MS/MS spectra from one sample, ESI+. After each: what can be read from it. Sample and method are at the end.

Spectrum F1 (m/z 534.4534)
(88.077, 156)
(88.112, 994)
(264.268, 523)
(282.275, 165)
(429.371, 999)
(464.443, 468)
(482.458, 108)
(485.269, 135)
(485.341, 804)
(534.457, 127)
Best ion formula, uncertain: C33H60NO4+. This scan alone may not settle the call. tR 5.6 min.
Fragment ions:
  88.112: C5H14N+
  264.268: C18H34N+
  429.371: C29H49O2+ (loss of C4H11NO2)
  464.443: C30H58NO2+ (loss of C3H2O2)
  534.457: C33H60NO4+ (precursor)

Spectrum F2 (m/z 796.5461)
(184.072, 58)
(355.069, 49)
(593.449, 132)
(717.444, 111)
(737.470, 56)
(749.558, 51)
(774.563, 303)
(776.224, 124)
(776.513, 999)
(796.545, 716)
Best ion formula, uncertain: C42H80NNaO9P+. Another ion of the same compound would help confirm this. tR 5.6 min.

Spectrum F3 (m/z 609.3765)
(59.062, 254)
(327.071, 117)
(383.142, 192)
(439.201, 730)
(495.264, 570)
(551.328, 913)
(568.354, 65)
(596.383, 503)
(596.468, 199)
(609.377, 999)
Best ion formula, uncertain: C36H54N2O4P+. Another ion of the same compound would help confirm this. tR 5.7 min.
Fragment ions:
  383.142: C22H24O4P+
  439.201: C26H32O4P+ (loss of C10H22N2)
  495.264: C30H40O4P+ (loss of C6H14N2)
  551.328: C34H48O4P+ (loss of C2H6N2)
  568.354: C34H51NO4P+ (loss of C2H3N)
  609.377: C36H54N2O4P+ (precursor)

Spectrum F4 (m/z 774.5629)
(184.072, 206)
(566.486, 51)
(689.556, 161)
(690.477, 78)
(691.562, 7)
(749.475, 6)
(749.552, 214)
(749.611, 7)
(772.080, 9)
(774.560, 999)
Best ion formula, uncertain: C42H81NO9P+. tR 5.6 min.
Fragment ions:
  184.072: C5H15NO4P+
  774.560: C42H81NO9P+ (precursor)

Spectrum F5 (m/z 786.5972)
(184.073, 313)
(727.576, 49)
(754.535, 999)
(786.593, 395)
Best ion formula, uncertain: C44H85NO8P+. Some main peaks are unassigned, so the spectrum may be mixed. tR 5.6 min.

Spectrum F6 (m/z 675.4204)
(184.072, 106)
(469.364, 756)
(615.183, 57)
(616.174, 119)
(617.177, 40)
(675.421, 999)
Likely formula C40H60O7 ([M+Na]+, ion C40H60NaO7+). Another ion of the same compound would help confirm this. tR 5.5 min.
Fragment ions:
  184.072: C9H12O4+•
  675.421: C40H60NaO7+ (precursor)

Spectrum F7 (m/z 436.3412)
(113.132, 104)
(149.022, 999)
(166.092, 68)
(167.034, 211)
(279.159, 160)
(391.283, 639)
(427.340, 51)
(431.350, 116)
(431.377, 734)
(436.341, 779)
Best ion formula, uncertain: C26H46NO4+. Class: Benzene and substituted derivatives. tR 5.6 min.
Fragment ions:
  113.132: C8H17+
  149.022: C8H5O3+
  167.034: C8H7O4+
  279.159: C16H23O4+ (loss of C10H23N)
  391.283: C24H39O4+ (loss of C2H7N)
  436.341: C26H46NO4+ (precursor)

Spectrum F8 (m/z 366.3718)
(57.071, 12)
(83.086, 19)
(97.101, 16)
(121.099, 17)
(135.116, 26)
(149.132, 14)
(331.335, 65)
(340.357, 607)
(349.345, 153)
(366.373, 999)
A weak lead: FA 24:1 amide, C24H47NO, [M+H]+. tR 5.4 min.
Fragment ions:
  135.116: C10H15+
  331.335: C24H43+ (loss of H2O + NH3)
  340.357: C22H46NO+ (loss of C2H2)
  349.345: C24H45O+ (loss of NH3)
  366.373: C24H48NO+ (precursor)

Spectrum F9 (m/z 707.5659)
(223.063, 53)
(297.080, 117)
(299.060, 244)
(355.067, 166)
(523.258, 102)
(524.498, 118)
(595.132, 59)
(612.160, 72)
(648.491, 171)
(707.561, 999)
Likely siloxane background ion. tR 5.3 min.

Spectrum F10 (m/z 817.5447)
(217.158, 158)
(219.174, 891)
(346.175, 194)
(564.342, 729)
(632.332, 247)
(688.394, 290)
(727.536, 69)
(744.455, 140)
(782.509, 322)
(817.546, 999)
Likely formula C48H69N3O7 ([M+NH4]+, ion C48H73N4O7+). tR 5.3 min.
Candidates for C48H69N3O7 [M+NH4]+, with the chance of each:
  12% CC(C)(C)c1cc(Cn2c(=O)n(Cc3cc(C(C)(C)C)c(O)c(C(C)(C)C)c3)c(=O)n(C(O)c3cc(C(C)(C)C)c(O)c(C(C)(C)C)c3)c2=O)cc(C(C)(C)C)c1O (in silico)
  4% CC(C)(C)c1cc(Cn2c(=O)n(Cc3cc(C(C)(C)C)c(O)c(C(C)(C)C)c3)c(=O)n(Cc3cc(C(C)(C)C)c(O)c(C(C)(C)CO)c3)c2=O)cc(C(C)(C)C)c1O (in silico)
  84% something else
Fragment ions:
  217.158: C15H21O+
  219.174: C15H23O+
  346.175: C18H24N3O4+
  564.342: C33H46N3O5+
  632.332: C36H46N3O7+ (loss of C12H27N)
  688.394: C40H54N3O7+ (loss of C8H19N)
  744.455: C44H62N3O7+ (loss of C4H11N)
  782.509: C48H68N3O6+ (loss of H2O + NH3)
  817.546: C48H73N4O7+ (precursor)

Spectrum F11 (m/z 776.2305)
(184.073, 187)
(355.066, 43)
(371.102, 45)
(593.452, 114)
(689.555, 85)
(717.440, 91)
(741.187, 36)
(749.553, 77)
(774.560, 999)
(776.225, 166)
Likely siloxane background ion. This scan alone may not settle the call. tR 5.6 min.

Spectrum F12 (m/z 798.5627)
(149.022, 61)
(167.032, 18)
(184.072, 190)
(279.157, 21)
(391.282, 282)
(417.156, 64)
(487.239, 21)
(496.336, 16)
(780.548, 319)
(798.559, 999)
Likely formula C44H80NO9P ([M+H]+, ion C44H81NO9P+). tR 5.2 min.
Fragment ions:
  149.022: C8H5O3+
  184.072: C5H15NO4P+
  279.157: C16H23O4+
  391.282: C24H39O4+
  496.336: C24H51NO7P+
  780.548: C44H79NO8P+ (loss of H2O)
  798.559: C44H81NO9P+ (precursor)

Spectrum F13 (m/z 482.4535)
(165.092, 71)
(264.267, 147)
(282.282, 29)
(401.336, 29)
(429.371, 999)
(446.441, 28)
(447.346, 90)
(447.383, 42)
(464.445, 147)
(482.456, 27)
Best ion formula, uncertain: C30H60NO3+. This scan alone may not settle the call. Some main peaks are unassigned, so the spectrum may be mixed. tR 5.6 min.

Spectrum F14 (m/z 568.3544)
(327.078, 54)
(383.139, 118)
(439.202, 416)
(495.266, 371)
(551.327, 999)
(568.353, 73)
Likely formula C34H47O4P ([M+NH4]+, ion C34H51NO4P+). tR 5.7 min.
Candidates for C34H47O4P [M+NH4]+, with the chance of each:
  22% bis(2,4-ditert-butylphenyl) phenyl phosphate, CC(C)(C)c1ccc(OP(=O)(Oc2ccccc2)Oc2ccc(C(C)(C)C)cc2C(C)(C)C)c(C(C)(C)C)c1
  12% CC(C)(C)c1ccc(OP(=O)(Oc2ccc(C(C)(C)C)cc2)Oc2ccc(C(C)(C)C)cc2C(C)(C)C)cc1 (in silico)
  66% something else
Fragment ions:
  327.078: C18H16O4P+
  383.139: C22H24O4P+ (loss of C12H27N)
  439.202: C26H32O4P+ (loss of C8H19N)
  495.266: C30H40O4P+ (loss of C4H11N)
  551.327: C34H48O4P+ (loss of NH3)
  568.353: C34H51NO4P+ (precursor)

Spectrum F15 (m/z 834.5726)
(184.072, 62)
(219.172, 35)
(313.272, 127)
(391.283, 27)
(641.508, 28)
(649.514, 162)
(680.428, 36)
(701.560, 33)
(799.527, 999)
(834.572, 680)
Best ion formula, uncertain: C48H76N5O7+. Another ion of the same compound would help confirm this. tR 5.4 min.

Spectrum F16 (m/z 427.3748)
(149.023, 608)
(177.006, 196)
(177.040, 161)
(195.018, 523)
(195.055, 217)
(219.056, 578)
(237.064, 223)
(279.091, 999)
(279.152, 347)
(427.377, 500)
Best ion formula, uncertain: C26H51O4+. This scan alone may not settle the call. Some main peaks are unassigned, so the spectrum may be mixed. tR 5.6 min.

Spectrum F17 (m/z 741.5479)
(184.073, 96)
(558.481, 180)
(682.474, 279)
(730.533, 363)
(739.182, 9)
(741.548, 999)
Ion formula C39H79N2NaO7P+; adduct and structure open. tR 5.7 min.
Fragment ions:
  682.474: C36H70NNaO7P+ (loss of C3H9N)
  741.548: C39H79N2NaO7P+ (precursor)

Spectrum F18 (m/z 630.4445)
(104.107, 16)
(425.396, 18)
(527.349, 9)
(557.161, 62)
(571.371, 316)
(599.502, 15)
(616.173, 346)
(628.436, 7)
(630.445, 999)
Best ion formula, uncertain: C32H66NNaO7P+. This scan alone may not settle the call. tR 5.3 min.

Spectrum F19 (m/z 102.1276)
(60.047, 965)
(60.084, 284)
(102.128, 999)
Best ion formula, uncertain: C6H16N+. tR 5.3 min.

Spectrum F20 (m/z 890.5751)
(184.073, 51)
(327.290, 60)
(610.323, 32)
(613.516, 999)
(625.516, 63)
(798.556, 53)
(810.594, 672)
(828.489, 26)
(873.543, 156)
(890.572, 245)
Ion formula C46H85NO13P+; adduct and structure open. This scan alone may not settle the call. tR 5.6 min.
Fragment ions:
  184.073: C5H15NO4P+
  327.290: C20H39O3+
  613.516: C40H69O4+
  873.543: C46H82O13P+ (loss of NH3)
  890.572: C46H85NO13P+ (precursor)

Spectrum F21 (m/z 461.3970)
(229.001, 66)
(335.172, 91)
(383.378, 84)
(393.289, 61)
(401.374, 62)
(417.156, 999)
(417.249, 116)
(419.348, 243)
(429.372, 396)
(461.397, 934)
Best ion formula, uncertain: C30H53O3+. This scan alone may not settle the call. tR 5.2 min.

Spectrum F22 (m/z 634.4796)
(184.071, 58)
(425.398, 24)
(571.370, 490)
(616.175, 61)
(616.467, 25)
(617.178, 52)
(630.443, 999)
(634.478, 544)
Best ion formula, uncertain: C34H69NO7P+. Some main peaks are unassigned, so the spectrum may be mixed. tR 5.3 min.

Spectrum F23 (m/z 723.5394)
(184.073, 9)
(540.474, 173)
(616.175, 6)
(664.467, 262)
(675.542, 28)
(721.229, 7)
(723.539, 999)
Likely formula C39H77N2O6P ([M+Na]+, ion C39H77N2NaO6P+). tR 5.3 min.
Fragment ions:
  664.467: C36H68NNaO6P+ (loss of C3H9N)
  723.539: C39H77N2NaO6P+ (precursor)

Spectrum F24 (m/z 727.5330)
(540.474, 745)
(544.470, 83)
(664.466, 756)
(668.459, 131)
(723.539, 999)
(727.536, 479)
Best ion formula, uncertain: C38H77N2NaO7P+. Another ion of the same compound would help confirm this. tR 5.3 min.
Fragment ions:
  668.459: C35H68NNaO7P+ (loss of C3H9N)
  727.536: C38H77N2NaO7P+ (precursor)

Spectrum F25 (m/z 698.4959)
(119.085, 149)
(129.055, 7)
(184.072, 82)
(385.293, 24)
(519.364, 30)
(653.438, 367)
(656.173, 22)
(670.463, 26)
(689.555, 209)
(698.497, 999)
Mass differences fit C2H7N to 653.438. Small ions: 119.085 C9H11+. tR 5.5 min.

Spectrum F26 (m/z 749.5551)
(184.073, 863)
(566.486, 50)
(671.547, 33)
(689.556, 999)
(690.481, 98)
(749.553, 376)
Best ion formula, uncertain: C41H79N2NaO6P+. Another ion of the same compound would help confirm this. tR 5.6 min.

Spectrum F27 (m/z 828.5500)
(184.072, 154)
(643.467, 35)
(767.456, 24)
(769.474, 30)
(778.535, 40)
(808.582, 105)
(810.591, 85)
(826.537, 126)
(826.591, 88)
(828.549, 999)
Best ion formula, uncertain: C48H79NO8P+. This scan alone may not settle the call. tR 5.5 min.

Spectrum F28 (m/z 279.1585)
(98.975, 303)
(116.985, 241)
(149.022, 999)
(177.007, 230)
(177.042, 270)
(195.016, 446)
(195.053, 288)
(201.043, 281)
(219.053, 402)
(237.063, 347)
Likely formula C16H22O4 ([M+H]+, ion C16H23O4+). Some main peaks are unassigned, so the spectrum may be mixed. tR 5.6 min.

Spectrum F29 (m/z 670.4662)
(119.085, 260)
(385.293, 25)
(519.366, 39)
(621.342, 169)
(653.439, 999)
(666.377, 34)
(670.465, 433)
Likely formula C40H60O7 ([M+NH4]+, ion C40H64NO7+). tR 5.4 min.
Candidates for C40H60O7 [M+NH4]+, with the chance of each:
  30% CCCCCCCCCCCCCCCCCC(=O)OCC(O)C1OC(c2ccc(C)cc2)OC2COC(c3ccc(C)cc3)OC21
  3% CCCCCCCCCCCCCCCCCC(=O)OCC(O)C1OC(c2ccc(C)c(C)c2)OC2COC(c3ccccc3)OC21 (in silico)
  3% CCCCCCCCCCCCCCCC(=O)OCC(O)C1OC(c2ccc(CC)cc2)OC2COC(c3ccc(CC)cc3)OC21 (in silico)
  64% something else
Fragment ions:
  119.085: C9H11+
  653.439: C40H61O7+ (loss of NH3)
  670.465: C40H64NO7+ (precursor)

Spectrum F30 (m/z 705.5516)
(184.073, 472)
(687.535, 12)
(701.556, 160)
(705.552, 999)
Likely formula C38H77N2O7P ([M+H]+, ion C38H78N2O7P+). tR 5.3 min.
Fragment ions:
  184.073: C5H15NO4P+
  705.552: C38H78N2O7P+ (precursor)

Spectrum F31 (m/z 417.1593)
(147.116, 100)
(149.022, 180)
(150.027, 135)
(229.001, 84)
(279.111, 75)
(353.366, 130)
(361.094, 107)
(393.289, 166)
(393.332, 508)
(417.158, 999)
Best ion formula, uncertain: C19H31O6P2+. This scan alone may not settle the call. tR 5.2 min.

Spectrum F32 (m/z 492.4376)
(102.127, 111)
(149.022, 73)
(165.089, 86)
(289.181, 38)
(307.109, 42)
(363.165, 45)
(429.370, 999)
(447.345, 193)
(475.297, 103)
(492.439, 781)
Small ions: 102.127 C6H16N+. Ranked ion formulas (unconfirmed): C31H58NO3+ (score 0.25, explains 41%). tR 5.5 min.

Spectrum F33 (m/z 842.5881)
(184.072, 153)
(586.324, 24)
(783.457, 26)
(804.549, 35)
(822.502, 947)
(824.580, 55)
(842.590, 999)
Best ion formula, uncertain: C46H85NO10P+. tR 5.3 min.

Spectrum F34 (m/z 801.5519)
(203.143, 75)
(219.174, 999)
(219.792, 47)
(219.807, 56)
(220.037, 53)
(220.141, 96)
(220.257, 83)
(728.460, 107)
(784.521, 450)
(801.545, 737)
Tentatively Irganox 3114, CC(C)(C)c1cc(Cn2c(=O)n(Cc3cc(C(C)(C)C)c(O)c(C(C)(C)C)c3)c(=O)n(Cc3cc(C(C)(C)C)c(O)c(C(C)(C)C)c3)c2=O)cc(C(C)(C)C)c1O (C48H69N3O6, [M+NH4]+). tR 5.7 min.
Candidates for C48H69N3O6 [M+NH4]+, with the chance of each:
  66% Irganox 3114, CC(C)(C)c1cc(Cn2c(=O)n(Cc3cc(C(C)(C)C)c(O)c(C(C)(C)C)c3)c(=O)n(Cc3cc(C(C)(C)C)c(O)c(C(C)(C)C)c3)c2=O)cc(C(C)(C)C)c1O
  34% something else
Fragment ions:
  203.143: C14H19O+
  219.174: C15H23O+
  728.460: C44H62N3O6+ (loss of C4H11N)
  784.521: C48H70N3O6+ (loss of NH3)
  801.545: C48H73N4O6+ (precursor)

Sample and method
Species: Mus musculus
Study design: Mouse dams were fed control, Mediterranean or Western high-fat diets, with or without bisphenol A, before and during pregnancy and lactation. Offspring were weaned onto control diet and their plasma was profiled by untargeted LC-MS at 10 months. The study asks whether prenatal diet affects metabolic programming.
Run details: time: 10 months; treatment: maternal Mediterranean diet plus BPA; material: plasma
Study: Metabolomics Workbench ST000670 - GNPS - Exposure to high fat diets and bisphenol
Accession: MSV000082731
